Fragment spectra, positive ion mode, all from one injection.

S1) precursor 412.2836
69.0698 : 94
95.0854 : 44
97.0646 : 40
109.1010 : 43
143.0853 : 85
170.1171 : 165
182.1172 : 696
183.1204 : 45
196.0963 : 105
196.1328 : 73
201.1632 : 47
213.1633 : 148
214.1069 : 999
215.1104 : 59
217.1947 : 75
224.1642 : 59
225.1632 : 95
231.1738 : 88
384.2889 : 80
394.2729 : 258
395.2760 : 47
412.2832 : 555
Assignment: Composition C26H38NO3+; not identified further. Likely class: Prenol lipids. Eluted at 593 s.
Peak formulas, by exact mass: 69.0698 C5H9+ | 95.0854 C7H11+ | 97.0646 C6H9O+ | 109.1010 C8H13+ | 143.0853 C11H11+ | 170.1171 C9H16NO2+ | 182.1172 C10H16NO2+ | 196.0963 C10H14NO3+ | 196.1328 C11H18NO2+ | 201.1632 C15H21+ | 213.1633 C16H21+ (C10H17NO3 lost) | 217.1947 C16H25+ (C10H13NO3 lost) | 224.1642 C13H22NO2+ (C13H16O lost) | 225.1632 C17H21+ (C9H17NO3 lost) | 231.1738 C16H23O+ (C10H15NO2 lost) | 384.2889 C25H38NO2+ (CO lost) | 394.2729 C26H36NO2+ (H2O lost) | 412.2832 precursor

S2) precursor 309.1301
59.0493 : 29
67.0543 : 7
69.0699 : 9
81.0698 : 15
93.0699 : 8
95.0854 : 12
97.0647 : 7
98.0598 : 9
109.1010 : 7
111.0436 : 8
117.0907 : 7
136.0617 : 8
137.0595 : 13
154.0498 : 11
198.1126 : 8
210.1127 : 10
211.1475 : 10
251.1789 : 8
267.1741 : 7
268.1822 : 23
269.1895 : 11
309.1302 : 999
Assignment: Likely formula C14H22O6 ([M+Na]+, ion C14H22NaO6+). A better scan would help confirm this. Eluted at 594 s.
Peak formulas, by exact mass: 59.0493 C3H7O+ | 67.0543 C5H7+ | 69.0699 C5H9+ | 81.0698 C6H9+ | 93.0699 C7H9+ | 95.0854 C7H11+ | 97.0647 C6H9O+ | 109.1010 C8H13+ | 111.0436 C6H7O2+ (C8H15NaO4 lost) | 117.0907 C6H13O2+ (C8H9NaO4 lost) | 137.0595 C8H9O2+ (C6H13NaO4 lost) | 309.1302 precursor

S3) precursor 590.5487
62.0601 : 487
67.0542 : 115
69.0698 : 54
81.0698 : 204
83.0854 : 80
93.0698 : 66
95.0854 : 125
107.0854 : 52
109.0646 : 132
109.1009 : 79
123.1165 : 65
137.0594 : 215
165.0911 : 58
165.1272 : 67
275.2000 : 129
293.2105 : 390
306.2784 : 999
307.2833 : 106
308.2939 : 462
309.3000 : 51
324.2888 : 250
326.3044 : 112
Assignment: Likely formula C38H71NO3 ([M+H]+, ion C38H72NO3+). Eluted at 595 s.
Peak formulas, by exact mass: 62.0601 C2H8NO+ | 67.0542 C5H7+ | 69.0698 C5H9+ | 81.0698 C6H9+ | 83.0854 C6H11+ | 93.0698 C7H9+ | 95.0854 C7H11+ | 107.0854 C8H11+ | 109.0646 C7H9O+ | 109.1009 C8H13+ | 123.1165 C9H15+ | 137.0594 C8H9O2+ | 165.0911 C10H13O2+ | 165.1272 C11H17O+ | 275.2000 C18H27O2+ | 293.2105 C18H29O3+ | 306.2784 C20H36NO+ | 308.2939 C20H38NO+ | 324.2888 C20H38NO2+ | 326.3044 C20H40NO2+

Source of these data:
Organism or sample type: Alternaria
MS platform: Q Exactive
Study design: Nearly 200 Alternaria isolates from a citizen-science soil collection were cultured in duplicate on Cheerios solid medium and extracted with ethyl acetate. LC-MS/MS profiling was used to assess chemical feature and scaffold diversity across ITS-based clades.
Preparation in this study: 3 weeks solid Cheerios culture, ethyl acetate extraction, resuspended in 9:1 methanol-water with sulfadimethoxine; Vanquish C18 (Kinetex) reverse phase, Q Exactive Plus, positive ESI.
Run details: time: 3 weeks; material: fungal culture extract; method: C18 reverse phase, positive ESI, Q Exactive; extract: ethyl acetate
Project: Chemical and Genetic Fungal Diversity
